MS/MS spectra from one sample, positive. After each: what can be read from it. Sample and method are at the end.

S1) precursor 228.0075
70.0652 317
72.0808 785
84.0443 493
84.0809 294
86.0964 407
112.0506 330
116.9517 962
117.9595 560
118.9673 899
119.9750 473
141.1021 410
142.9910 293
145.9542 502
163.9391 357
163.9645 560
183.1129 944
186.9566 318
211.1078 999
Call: Reads as inorganic or metal-containing ion. Elutes at 366 s.

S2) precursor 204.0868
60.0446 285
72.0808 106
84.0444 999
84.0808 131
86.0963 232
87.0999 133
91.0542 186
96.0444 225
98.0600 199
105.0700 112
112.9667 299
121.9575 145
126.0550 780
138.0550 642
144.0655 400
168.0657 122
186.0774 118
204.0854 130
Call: Neutral losses: H2O to 186.0774, 2 H2O to 168.0657, C2H4O2 to 144.0655. Likely N-acetylglucosamine, CC(=O)NC1C(O)OC(CO)C(O)C1O or a close isomer (C8H15NO6, [M+H-H2O]+). Class: Organooxygen compounds. A better scan would help confirm this. Elutes at 347 s.
Structure candidates for C8H15NO6 [M+H-H2O]+, most likely first: 0.41 N-acetylglucosamine, CC(=O)NC1C(O)OC(CO)C(O)C1O; 0.04 N-Acetyl-D-Mannosamine, CC(=O)NC(C=O)C(O)C(O)C(O)CO; 0.55 none of these

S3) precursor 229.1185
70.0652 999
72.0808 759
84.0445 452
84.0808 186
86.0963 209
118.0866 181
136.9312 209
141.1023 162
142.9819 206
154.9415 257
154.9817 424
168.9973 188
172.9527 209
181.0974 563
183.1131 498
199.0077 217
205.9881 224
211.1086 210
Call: Neutral losses: H2O to 211.1086, CH2O2 to 183.1131. Assigned ions: 181.0974 C9H13N2O2+, 72.0808 C4H10N+, 70.0652 C4H8N+. C10H17N2O4+; most likely C10H16N2O4 as [M+H]+. No structure assigned. Class: Carboxylic acids and derivatives. Elutes at 409 s.
Structure candidates for C10H16N2O4 [M+H]+, most likely first: 0.37 Pyroglutamylvaline, CC(C)C(NC(=O)C1CCC(=O)N1)C(=O)O; 0.03 2-[(5-oxopyrrolidine-2-carbonyl)amino]pentanoic acid, CCCC(NC(=O)C1CCC(=O)N1)C(=O)O; 0.60 none of these

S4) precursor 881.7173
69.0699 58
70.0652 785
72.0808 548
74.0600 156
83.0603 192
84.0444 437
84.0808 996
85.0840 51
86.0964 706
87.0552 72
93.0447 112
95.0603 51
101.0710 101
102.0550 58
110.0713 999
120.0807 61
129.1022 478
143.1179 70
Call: By mass alone: 129.1022 C6H13N2O+, 110.0713 C5H8N3+, 86.0964 C5H12N+, 84.0808 C5H10N+, 84.0444 C4H6NO+, 83.0603 C4H7N2+, 72.0808 C4H10N+, 70.0652 C4H8N+. Commonly read as 110.0713 (histidine immonium), 86.0964 (leucine or isoleucine immonium), 84.0808 (lysine or pipecolate immonium), though other structures fit. Elutes at 371 s.

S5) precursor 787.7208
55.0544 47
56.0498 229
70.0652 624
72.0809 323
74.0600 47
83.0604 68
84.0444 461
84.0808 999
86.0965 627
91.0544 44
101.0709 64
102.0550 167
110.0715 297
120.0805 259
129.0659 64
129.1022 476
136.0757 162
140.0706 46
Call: By mass alone: 129.1022 C6H13N2O+, 120.0805 C8H10N+, 110.0715 C5H8N3+, 86.0965 C5H12N+, 84.0808 C5H10N+, 84.0444 C4H6NO+, 72.0809 C4H10N+, 70.0652 C4H8N+. Commonly read as 120.0805 (phenylalanine immonium), 110.0715 (histidine immonium), 86.0965 (leucine or isoleucine immonium), though other structures fit. Elutes at 376 s.

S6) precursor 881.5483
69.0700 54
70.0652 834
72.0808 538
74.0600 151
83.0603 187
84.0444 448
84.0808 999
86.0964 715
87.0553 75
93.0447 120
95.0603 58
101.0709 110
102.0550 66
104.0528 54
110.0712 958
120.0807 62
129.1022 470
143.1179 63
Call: By mass alone: 129.1022 C6H13N2O+, 110.0712 C5H8N3+, 86.0964 C5H12N+, 84.0808 C5H10N+, 84.0444 C4H6NO+, 83.0603 C4H7N2+, 72.0808 C4H10N+, 70.0652 C4H8N+. Commonly read as 110.0712 (histidine immonium), 86.0964 (leucine or isoleucine immonium), 84.0808 (lysine or pipecolate immonium), though other structures fit. Elutes at 368 s.

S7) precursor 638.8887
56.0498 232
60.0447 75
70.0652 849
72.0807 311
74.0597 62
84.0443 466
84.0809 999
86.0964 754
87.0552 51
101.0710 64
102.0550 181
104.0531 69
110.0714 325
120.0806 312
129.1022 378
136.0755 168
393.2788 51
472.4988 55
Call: By mass alone: 129.1022 C6H13N2O+, 120.0806 C8H10N+, 110.0714 C5H8N3+, 86.0964 C5H12N+, 84.0809 C5H10N+, 84.0443 C4H6NO+, 72.0807 C4H10N+, 70.0652 C4H8N+. Commonly read as 120.0806 (phenylalanine immonium), 110.0714 (histidine immonium), 86.0964 (leucine or isoleucine immonium), though other structures fit. Elutes at 363 s.

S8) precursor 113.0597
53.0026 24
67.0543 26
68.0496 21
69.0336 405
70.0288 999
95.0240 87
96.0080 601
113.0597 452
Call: C6H9O2+; most likely C6H8O2 as [M+H]+. No structure assigned. Elutes at 450 s.

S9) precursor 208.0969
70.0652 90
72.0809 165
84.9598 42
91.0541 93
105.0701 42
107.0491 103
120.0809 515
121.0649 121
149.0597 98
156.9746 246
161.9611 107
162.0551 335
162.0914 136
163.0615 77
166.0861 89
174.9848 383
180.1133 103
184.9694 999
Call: Neutral losses: CH2O2 to 162.0914, C2H6O to 162.0551. C11H14NO3+; most likely C11H13NO3 as [M+H]+. No structure assigned. Much of the strong signal is not assigned to this ion. Elutes at 450 s.

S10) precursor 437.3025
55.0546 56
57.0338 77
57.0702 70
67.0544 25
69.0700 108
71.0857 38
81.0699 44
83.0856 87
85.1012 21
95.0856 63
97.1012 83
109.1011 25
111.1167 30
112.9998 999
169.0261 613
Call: Fragments: 169.0261 C4H10O5P+, 112.9998 CH6O4P+, 83.0856 C6H11+, 69.0700 C5H9+. C22H46O6P+; most likely C22H45O6P as [M+H]+. No structure assigned. Class: Glycerophospholipids. Elutes at 234 s.
Structure candidates for C22H45O6P [M+H]+, most likely first: 0.18 CCCCCCCCC=CCCCCCCCCOCC(O)COP(=O)(O)OC (in silico); 0.82 none of these

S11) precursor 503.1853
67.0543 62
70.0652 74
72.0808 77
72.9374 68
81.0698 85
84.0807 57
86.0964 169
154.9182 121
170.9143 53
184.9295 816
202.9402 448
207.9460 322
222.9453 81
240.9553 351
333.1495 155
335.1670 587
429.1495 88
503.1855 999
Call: By mass alone: 86.0964 C5H12N+, 84.0807 C5H10N+, 81.0698 C6H9+, 72.0808 C4H10N+, 70.0652 C4H8N+, 67.0543 C5H7+. Commonly read as 86.0964 (leucine or isoleucine immonium), though other structures fit. Elutes at 350 s.

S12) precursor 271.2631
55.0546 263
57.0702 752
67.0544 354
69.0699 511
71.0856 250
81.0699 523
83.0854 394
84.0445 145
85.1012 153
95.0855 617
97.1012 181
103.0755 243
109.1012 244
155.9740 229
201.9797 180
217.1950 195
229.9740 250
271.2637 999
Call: By mass alone: 103.0755 C5H11O2+, 97.1012 C7H13+, 83.0854 C6H11+, 71.0856 C5H11+, 69.0699 C5H9+, 67.0544 C5H7+, 57.0702 C4H9+, 55.0546 C4H7+. Elutes at 441 s.

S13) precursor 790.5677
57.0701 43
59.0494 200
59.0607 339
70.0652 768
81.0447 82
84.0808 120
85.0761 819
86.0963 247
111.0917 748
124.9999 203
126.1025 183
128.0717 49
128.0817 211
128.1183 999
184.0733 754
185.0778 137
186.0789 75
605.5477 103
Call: Tentative composition C44H82NNaO7P+. Another ion of the same compound would help confirm this. Elutes at 308 s.

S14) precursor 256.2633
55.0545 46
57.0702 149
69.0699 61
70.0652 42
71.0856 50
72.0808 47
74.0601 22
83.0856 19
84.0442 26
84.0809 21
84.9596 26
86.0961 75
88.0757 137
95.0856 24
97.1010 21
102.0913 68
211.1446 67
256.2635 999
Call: Fragment formulas: 88.0757 C4H10NO+, 86.0961 C5H12N+, 57.0702 C4H9+. C16H34NO+; most likely C16H33NO as [M+H]+. No structure assigned. Elutes at 407 s.
Structure candidates for C16H33NO [M+H]+, most likely first: 0.48 Palmitamide, CCCCCCCCCCCCCCCC(N)=O; 0.52 none of these

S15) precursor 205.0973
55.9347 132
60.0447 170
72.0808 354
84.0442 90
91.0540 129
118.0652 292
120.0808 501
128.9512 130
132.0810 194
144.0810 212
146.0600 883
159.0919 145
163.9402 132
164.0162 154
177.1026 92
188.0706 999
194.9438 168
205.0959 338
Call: Neutral losses: NH3 to 188.0706, CH2O2 to 159.0919. Assigned ions: 188.0706 C11H10NO2+, 146.0600 C9H8NO+, 144.0810 C10H10N+, 132.0810 C9H10N+, 120.0808 C8H10N+, 118.0652 C8H8N+. Likely Tryptophan, NC(Cc1c[nH]c2ccccc12)C(=O)O or a close isomer (C11H12N2O2, [M+H]+). Elutes at 423 s.
Structure candidates for C11H12N2O2 [M+H]+, most likely first: 0.44 Tryptophan, NC(Cc1c[nH]c2ccccc12)C(=O)O; 0.56 none of these

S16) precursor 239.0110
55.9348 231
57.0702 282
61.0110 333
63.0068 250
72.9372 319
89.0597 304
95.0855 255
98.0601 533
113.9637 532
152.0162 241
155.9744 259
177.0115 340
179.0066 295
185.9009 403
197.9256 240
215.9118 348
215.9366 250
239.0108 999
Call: Likely iron adduct ion: FeC8H11N2O3+. Elutes at 394 s.

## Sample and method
Organism or sample type: Mus musculus
Mass spectrometer: Q Exactive
Method: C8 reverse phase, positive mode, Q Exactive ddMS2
Distance from anus: 50 cm
Material: small intestine tissue
Treatment: Trypanosoma cruzi infection
Health: Chagas disease
Setting: duodenum
Time: 12 days post infection
Project: Mice GIMap Small-Intestine Positive
